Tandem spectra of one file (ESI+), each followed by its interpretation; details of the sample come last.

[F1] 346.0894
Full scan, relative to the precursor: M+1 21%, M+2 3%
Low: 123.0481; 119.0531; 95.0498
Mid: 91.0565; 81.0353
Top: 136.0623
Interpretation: Tentative formulas, best first: C12H21NNaO7S+ (score 0.18, explains 94%). By mass alone: 81.0353 C5H5O+. RT = 280 s

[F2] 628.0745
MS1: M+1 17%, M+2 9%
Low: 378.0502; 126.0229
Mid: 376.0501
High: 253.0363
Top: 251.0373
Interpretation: Tentative formulas, best first: C17H27NO22P+ (score 0.09, explains 100%). RT = 282 s

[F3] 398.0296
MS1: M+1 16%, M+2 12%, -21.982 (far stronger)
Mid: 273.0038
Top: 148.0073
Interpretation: Tentative formulas, best first: C17H13NNaO7S+ (score 0.27, explains 100%). RT = 282 s

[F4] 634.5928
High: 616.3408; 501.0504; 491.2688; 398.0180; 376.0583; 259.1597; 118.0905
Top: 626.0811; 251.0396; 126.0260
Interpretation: Reads as multiply charged ion. This ion alone may not settle the call. RT = 283 s

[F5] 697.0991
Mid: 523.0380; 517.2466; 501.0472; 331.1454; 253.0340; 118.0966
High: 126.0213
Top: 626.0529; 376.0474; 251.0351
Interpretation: Reads as multiply charged ion. This ion alone may not settle the call. RT = 283 s

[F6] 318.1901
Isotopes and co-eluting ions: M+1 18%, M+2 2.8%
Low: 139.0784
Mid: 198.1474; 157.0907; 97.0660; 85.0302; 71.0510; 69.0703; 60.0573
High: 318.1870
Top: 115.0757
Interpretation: Best ion formula, uncertain: C15H28NO6+. This spectrum alone may not be enough to confirm it. RT = 284 s.
Fragment ions: 69.0703 C5H9+; 71.0510 C4H7O+; 85.0302 C4H5O2+; 97.0660 C6H9O+; 115.0757 C6H11O2+

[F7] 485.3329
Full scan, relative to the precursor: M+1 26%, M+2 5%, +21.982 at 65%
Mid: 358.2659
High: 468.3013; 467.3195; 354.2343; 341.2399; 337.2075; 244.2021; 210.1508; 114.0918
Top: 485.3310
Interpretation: Tentative formulas, best first: C24H45N4O6+ (score 0.18, explains 85%). RT = 284 s

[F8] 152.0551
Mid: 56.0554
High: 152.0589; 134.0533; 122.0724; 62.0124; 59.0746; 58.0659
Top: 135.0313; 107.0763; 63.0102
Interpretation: Mass differences fit NH3 to 135.0313. RT = 285 s

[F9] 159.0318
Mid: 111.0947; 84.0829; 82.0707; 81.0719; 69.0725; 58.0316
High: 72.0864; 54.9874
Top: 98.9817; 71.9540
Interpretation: No confident match or formula. RT = 286 s

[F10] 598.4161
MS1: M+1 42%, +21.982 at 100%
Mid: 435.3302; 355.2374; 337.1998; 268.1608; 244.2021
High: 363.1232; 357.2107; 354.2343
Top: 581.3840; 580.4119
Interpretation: Mass differences fit H2O to 580.4119. RT = 286 s

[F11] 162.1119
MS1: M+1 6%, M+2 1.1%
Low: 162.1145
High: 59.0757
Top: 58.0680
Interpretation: Best ion formula, uncertain: C7H16NO3+. This spectrum alone may not be enough to confirm it. Some main peaks are unassigned, so the spectrum may be mixed. RT = 286 s

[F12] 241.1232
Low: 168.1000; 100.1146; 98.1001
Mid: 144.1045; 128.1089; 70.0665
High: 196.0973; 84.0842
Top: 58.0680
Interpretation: By mass alone: 144.1045 C7H14NO2+, 70.0665 C4H8N+. RT = 286 s

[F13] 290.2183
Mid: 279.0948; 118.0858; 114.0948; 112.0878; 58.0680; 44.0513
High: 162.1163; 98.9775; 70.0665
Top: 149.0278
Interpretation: By mass alone: 70.0665 C4H8N+, 44.0513 C2H6N+. Commonly read as 70.0665 (proline immonium), though other structures fit. RT = 286 s

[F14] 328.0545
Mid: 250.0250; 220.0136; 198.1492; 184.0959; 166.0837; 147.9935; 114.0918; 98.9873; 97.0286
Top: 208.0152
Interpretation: Tentative formulas, best first: C11H16NNaO7P+ (score 0.12, explains 66%). Mass differences fit C6H12O6 to 147.9935. RT = 286 s

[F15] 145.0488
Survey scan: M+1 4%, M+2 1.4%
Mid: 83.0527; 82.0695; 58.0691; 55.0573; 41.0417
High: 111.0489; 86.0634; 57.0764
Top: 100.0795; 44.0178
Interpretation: Best ion formula, uncertain: C6H9O4+. This spectrum alone may not be enough to confirm it. Some main peaks are unassigned, so the spectrum may be mixed. RT = 287 s

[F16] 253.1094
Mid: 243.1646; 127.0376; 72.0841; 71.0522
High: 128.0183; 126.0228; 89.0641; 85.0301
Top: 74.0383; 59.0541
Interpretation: By mass alone: 85.0301 C4H5O2+. RT = 287 s

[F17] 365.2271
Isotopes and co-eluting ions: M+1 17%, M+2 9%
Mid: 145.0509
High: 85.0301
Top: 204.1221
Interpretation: By mass alone: 85.0301 C4H5O2+. RT = 287 s

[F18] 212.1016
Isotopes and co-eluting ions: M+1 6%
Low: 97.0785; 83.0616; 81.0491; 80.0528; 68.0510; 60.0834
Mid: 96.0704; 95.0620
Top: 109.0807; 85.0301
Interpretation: Best ion formula, uncertain: C9H14N3O3+. RT = 288 s.
Fragment ions: 68.0510 C4H6N+; 83.0616 C4H7N2+; 85.0301 C4H5O2+; 95.0620 C5H7N2+
Ranked candidates for C9H13N3O3 [M+H]+: N-Acetyl-3-methylhistidine, CC(=O)NC(Cc1cncn1C)C(=O)O: 0.43; N-Acetyl-1-methyl-histidine, CC(=O)NC(Cc1cn(C)cn1)C(=O)O: 0.03; other: 0.54

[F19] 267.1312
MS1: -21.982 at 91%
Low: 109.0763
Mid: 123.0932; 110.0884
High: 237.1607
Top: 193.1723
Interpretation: Ion formula C11H20N2NaO4+; adduct and structure open. This ion alone may not settle the call. Some main peaks are unassigned, so the spectrum may be mixed. RT = 288 s

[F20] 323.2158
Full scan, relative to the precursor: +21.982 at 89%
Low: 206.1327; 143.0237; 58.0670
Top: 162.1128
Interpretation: The ion at 162.1128 would be the monomer if this is a proton-bound dimer. Tentative formulas, best first: C14H31N2O6+ (score 0.23, explains 68%). By mass alone: 58.0670 C3H8N+. RT = 288 s

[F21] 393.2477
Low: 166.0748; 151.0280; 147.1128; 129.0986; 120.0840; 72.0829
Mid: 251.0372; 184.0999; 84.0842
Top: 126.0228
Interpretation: By mass alone: 147.1128 C6H15N2O2+, 72.0829 C4H10N+. RT = 288 s

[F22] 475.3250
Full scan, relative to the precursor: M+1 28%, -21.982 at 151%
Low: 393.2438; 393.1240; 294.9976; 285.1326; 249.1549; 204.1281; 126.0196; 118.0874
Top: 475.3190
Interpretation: By mass alone: 126.0196 C5H4NO3+, 118.0874 C5H12NO2+. RT = 288 s

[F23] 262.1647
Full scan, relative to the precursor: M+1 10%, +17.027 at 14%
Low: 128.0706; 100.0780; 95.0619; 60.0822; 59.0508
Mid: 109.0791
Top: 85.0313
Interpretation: By mass alone: 95.0619 C5H7N2+, 59.0508 C3H7O+. RT = 288 s

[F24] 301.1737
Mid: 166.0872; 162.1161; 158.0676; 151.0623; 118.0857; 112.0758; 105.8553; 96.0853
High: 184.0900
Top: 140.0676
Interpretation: By mass alone: 118.0857 C5H12NO2+. RT = 288 s

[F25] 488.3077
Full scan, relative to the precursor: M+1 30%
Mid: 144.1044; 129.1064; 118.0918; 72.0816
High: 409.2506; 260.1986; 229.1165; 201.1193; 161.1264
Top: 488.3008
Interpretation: By mass alone: 144.1044 C7H14NO2+, 72.0816 C4H10N+. RT = 288 s

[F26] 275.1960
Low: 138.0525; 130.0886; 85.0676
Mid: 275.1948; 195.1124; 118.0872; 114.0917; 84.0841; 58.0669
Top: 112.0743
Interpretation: By mass alone: 118.0872 C5H12NO2+, 58.0669 C3H8N+. RT = 289 s

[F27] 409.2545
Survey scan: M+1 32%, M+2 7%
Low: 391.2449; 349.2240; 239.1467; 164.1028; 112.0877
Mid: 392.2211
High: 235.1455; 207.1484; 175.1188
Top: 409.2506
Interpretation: Not annotated. RT = 289 s

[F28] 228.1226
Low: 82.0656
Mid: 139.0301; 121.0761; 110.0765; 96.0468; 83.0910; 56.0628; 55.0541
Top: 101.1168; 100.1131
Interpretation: Ion formula C11H18NO4+; adduct and structure open. This ion alone may not settle the call. Some main peaks are unassigned, so the spectrum may be mixed. RT = 290 s

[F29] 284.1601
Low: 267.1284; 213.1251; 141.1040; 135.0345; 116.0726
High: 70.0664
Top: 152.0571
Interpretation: Ion formula C13H22N3O4+; adduct and structure open. RT = 290 s

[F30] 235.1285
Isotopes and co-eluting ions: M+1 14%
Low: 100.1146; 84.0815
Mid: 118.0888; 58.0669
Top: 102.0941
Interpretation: By mass alone: 84.0815 C5H10N+, 58.0669 C3H8N+. RT = 290 s

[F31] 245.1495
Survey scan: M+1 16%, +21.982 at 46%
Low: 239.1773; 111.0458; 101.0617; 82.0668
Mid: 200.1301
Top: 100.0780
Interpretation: Ion C11H21N2O4+, likely [M+H]+ of C11H20N2O4; structure open. RT = 290 s.
Fragment ions: 82.0668 C5H8N+; 100.0780 C5H10NO+; 101.0617 C5H9O2+; 111.0458 C6H7O2+; 200.1301 C10H18NO3+

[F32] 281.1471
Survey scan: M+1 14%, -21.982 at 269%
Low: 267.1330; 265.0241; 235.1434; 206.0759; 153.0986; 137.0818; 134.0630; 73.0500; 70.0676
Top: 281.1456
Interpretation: Mass differences fit CH2O2 to 235.1434. RT = 290 s

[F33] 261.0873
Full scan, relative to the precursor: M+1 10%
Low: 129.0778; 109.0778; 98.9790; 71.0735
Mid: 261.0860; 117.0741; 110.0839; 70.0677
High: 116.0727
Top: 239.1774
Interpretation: By mass alone: 116.0727 C5H10NO2+, 109.0778 C6H9N2+. RT = 291 s

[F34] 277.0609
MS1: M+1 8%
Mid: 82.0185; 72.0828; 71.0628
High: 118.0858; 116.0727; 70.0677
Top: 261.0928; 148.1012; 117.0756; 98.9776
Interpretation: By mass alone: 118.0858 C5H12NO2+, 116.0727 C5H10NO2+, 72.0828 C4H10N+. RT = 291 s

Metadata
Sample origin: Haliotis discus hannai
Mass spectrometer: ABI Sciex 5600 TripleTOF
Study design: Juvenile Pacific abalone were acclimated at 10 °C or 30 °C for 62 days, then exposed to acute 31 °C heat stress. Hepatopancreas metabolomes were compared before and after heat exposure to study metabolic adaptation to heat.
Run details: acclimation: 30 °C for 62 days; material: hepatopancreas; treatment: 31 °C acute heat for 3 hours; method: positive ion mode, HILIC; chromatography: HILIC; Acquity UPLC BEH Amide (100 x 2.1mm, 1.7µm)
Data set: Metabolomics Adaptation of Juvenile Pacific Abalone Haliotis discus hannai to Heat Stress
